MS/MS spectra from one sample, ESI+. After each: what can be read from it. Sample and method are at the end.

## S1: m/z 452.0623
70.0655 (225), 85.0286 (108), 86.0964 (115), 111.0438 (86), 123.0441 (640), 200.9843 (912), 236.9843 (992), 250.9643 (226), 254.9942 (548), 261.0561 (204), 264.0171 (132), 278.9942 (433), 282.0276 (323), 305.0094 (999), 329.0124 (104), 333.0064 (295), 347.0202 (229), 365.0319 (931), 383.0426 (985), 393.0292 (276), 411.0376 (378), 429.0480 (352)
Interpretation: Fragments with one fitting formula: 123.0441 C7H7O2+, 86.0964 C5H12N+, 85.0286 C4H5O2+, 70.0655 C4H8N+. Retention 43 s.

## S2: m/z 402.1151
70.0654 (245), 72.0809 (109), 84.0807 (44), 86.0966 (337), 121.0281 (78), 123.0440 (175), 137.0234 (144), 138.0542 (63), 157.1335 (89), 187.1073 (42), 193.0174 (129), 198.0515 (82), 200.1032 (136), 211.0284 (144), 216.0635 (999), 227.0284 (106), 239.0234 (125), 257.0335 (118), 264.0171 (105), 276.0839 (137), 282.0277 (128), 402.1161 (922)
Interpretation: Fragments with one fitting formula: 157.1335 C8H17N2O+, 123.0440 C7H7O2+, 86.0966 C5H12N+, 72.0809 C4H10N+, 70.0654 C4H8N+. Retention 40 s.

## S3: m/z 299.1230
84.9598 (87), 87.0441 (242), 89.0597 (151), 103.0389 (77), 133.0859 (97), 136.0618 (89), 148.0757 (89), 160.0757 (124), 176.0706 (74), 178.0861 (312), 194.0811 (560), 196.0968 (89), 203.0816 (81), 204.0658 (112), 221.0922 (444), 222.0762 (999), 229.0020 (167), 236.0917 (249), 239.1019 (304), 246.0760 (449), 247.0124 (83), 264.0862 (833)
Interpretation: Best ion formula, uncertain: C13H19N2O6+. Retention 41 s.
Fragment ions: 87.0441: C4H7O2+; 89.0597: C4H9O2+; 103.0389: C4H7O3+; 148.0757: C9H10NO+; 160.0757: C10H10NO+; 176.0706: C10H10NO2+; 178.0861: C10H12NO2+; 194.0811: C10H12NO3+; 196.0968: C10H14NO3+; 203.0816: C11H11N2O2+; 204.0658: C11H10NO3+; 221.0922: C11H13N2O3+; 222.0762: C11H12NO4+; 236.0917: C12H14NO4+; 239.1019: C11H15N2O4+; 246.0760: C13H12NO4+; 264.0862: C13H14NO5+
Structure candidates for C13H15NO6 [M+NH4]+, most likely first: O=C(O)CCc1cc(O)c2n(c1=O)C(C(=O)O)CCC2, p=0.16; not listed, p=0.84

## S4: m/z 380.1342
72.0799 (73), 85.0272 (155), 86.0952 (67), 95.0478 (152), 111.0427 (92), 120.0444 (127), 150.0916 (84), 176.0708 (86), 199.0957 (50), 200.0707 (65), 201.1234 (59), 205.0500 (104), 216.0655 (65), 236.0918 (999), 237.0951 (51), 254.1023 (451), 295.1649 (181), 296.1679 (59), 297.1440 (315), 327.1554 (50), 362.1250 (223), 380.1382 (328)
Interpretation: Best ion formula, uncertain: C18H22NO8+. Another ion of the same compound would help confirm this. Retention 35 s.
Fragment ions: 72.0799: C4H10N+; 120.0444: C7H6NO+; 150.0916: C9H12NO+; 176.0708: C10H10NO2+; 199.0957: C10H15O4+; 200.0707: C12H10NO2+; 205.0500: C11H9O4+; 216.0655: C12H10NO3+; 236.0918: C12H14NO4+; 254.1023: C12H16NO5+; 362.1250: C18H20NO7+; 380.1382: C18H22NO8+ (precursor)

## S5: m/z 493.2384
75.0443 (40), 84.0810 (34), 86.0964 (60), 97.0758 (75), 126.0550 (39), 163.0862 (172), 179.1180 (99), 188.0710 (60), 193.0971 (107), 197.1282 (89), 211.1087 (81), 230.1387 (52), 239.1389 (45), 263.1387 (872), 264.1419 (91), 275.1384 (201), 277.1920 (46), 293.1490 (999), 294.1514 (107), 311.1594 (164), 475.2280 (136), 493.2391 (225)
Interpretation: Neutral losses: H2O to 475.2280. Fragments with one fitting formula: 97.0758 C5H9N2+, 86.0964 C5H12N+. Tentative formulas, best first: C25H37N2O6S+, score 0.08. Retention 42 s.

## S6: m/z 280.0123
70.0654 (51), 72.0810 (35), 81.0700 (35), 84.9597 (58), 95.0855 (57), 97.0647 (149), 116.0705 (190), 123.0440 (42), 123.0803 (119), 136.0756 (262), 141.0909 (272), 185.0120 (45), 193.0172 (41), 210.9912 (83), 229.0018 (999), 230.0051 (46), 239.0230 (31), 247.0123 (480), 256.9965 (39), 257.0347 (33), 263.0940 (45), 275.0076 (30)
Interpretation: Fragments with one fitting formula: 97.0647 C6H9O+, 70.0654 C4H8N+. Retention 42 s.

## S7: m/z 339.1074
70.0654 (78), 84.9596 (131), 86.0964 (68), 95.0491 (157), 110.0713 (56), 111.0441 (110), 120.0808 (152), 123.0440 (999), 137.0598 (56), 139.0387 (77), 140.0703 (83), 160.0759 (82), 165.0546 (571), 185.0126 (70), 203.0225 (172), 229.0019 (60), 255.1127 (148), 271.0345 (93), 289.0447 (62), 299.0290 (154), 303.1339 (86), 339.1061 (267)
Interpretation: Fragments with one fitting formula: 123.0440 C7H7O2+, 120.0808 C8H10N+, 111.0441 C6H7O2+, 110.0713 C5H8N3+, 95.0491 C6H7O+, 86.0964 C5H12N+, 70.0654 C4H8N+. Retention 43 s.

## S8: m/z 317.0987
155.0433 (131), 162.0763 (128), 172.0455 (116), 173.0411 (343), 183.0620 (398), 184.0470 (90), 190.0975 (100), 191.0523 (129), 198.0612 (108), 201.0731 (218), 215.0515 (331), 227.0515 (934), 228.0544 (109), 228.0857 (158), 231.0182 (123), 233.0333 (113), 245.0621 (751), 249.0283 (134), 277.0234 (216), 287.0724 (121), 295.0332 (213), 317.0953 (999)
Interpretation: Unassigned. Retention 19 s.

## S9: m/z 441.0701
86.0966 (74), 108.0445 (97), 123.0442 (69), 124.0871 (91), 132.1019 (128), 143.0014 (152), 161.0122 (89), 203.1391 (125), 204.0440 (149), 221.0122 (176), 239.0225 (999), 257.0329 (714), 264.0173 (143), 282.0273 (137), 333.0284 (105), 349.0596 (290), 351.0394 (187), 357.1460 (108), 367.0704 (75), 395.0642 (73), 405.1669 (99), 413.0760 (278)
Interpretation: Neutral losses: CO to 413.0760. Fragments with one fitting formula: 132.1019 C6H14NO2+, 123.0442 C7H7O2+, 108.0445 C6H6NO+, 86.0966 C5H12N+. Tentative formulas, best first: C16H17N4O9S+, score 0.21. Retention 39 s.

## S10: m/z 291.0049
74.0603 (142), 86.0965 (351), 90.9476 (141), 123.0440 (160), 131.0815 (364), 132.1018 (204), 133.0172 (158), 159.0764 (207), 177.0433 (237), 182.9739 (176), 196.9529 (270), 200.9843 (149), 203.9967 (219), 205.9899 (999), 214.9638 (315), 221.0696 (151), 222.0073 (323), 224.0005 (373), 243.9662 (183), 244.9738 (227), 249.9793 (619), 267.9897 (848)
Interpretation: Fragments with one fitting formula: 86.0965 C5H12N+, 74.0603 C3H8NO+. Retention 42 s.

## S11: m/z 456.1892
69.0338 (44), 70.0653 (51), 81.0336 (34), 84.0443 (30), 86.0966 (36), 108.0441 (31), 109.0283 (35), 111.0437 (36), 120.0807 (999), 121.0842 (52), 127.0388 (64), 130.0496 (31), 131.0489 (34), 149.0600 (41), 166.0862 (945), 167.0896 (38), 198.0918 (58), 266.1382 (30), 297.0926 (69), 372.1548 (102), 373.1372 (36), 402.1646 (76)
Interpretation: Fragments with one fitting formula: 120.0807 C8H10N+, 70.0653 C4H8N+. Tentative formulas, best first: C20H31N3O7P+, score 0.20. Retention 31 s.

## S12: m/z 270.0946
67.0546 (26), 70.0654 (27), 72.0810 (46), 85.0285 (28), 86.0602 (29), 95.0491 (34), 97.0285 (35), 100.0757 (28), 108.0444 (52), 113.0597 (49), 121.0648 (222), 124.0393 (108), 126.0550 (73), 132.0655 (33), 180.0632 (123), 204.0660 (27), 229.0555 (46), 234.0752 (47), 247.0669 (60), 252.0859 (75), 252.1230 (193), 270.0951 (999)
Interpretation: Best ion formula, uncertain: C10H17NNaO6+. Another ion of the same compound would help confirm this. Retention 19 s.
Fragment ions: 67.0546: C5H7+; 70.0654: C4H8N+; 72.0810: C4H10N+; 85.0285: C4H5O2+; 86.0602: C4H8NO+; 95.0491: C6H7O+; 97.0285: C5H5O2+; 100.0757: C5H10NO+; 108.0444: C6H6NO+; 113.0597: C6H9O2+; 121.0648: C8H9O+; 124.0393: C6H6NO2+; 126.0550: C6H8NO2+; 132.0655: C5H10NO3+; 180.0632: C7H11NNaO3+; 270.0951: C10H17NNaO6+ (precursor)

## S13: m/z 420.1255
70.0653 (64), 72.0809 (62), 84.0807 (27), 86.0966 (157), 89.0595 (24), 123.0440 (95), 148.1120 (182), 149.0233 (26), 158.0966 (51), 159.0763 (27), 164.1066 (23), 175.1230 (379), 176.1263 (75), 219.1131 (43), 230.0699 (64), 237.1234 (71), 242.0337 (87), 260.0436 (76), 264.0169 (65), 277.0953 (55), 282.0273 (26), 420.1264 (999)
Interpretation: Fragments with one fitting formula: 159.0763 C6H11N2O3+, 158.0966 C11H12N+, 148.1120 C10H14N+, 123.0440 C7H7O2+, 89.0595 C4H9O2+, 86.0966 C5H12N+, 84.0807 C5H10N+, 72.0809 C4H10N+, 70.0653 C4H8N+. Retention 40 s.

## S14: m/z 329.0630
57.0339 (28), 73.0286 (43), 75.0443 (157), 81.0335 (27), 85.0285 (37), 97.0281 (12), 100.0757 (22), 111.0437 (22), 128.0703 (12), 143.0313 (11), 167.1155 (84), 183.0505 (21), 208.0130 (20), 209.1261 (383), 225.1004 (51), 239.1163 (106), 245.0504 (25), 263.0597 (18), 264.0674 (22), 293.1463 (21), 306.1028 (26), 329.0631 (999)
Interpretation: Fragments with one fitting formula: 100.0757 C5H10NO+, 85.0285 C4H5O2+, 81.0335 C5H5O+, 75.0443 C3H7O2+, 73.0286 C3H5O2+, 57.0339 C3H5O+. Retention 18 s.

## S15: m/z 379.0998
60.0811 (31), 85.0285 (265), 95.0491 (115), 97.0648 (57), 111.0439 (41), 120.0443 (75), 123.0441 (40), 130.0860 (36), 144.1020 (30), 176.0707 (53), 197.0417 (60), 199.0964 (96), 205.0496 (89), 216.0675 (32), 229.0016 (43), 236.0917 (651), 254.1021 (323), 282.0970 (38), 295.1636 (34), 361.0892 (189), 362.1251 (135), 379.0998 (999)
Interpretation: Neutral losses: H2O to 361.0892. Fragments with one fitting formula: 123.0441 C7H7O2+, 111.0439 C6H7O2+, 97.0648 C6H9O+, 95.0491 C6H7O+, 85.0285 C4H5O2+. Retention 41 s.

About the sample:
Organism: Homo sapiens
MS platform: Q Exactive
Study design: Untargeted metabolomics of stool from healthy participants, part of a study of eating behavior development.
Sample metadata: material: stool; clinical group: healthy; method: C18 RP-UHPLC, Q Exactive, positive mode; extract: ethanol-water (9:1)
Project: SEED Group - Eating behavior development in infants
